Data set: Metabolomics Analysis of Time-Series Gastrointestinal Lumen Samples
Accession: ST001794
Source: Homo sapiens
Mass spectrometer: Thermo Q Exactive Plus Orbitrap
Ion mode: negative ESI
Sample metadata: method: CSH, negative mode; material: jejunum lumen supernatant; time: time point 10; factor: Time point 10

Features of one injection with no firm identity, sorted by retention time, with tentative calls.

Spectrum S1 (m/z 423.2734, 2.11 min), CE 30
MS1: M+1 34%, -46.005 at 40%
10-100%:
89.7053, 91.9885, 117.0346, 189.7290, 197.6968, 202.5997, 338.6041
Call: Ion formula probably C22H40NaO6-. This ion alone may not settle the call. Much of the strong signal is not assigned to this ion.

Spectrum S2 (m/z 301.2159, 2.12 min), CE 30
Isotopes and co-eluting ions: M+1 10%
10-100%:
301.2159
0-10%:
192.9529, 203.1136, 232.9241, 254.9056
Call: Composition C20H29O2-; not identified further. This scan alone may not settle the call.

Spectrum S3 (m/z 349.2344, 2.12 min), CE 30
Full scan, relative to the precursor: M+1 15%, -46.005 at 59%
10-100%:
267.2317 [C17H31O2-], 349.2346 [C19H34NaO4- (precursor)]
0-10%:
200.6251
Call: Ion formula probably C19H34NaO4-. This ion alone may not settle the call.
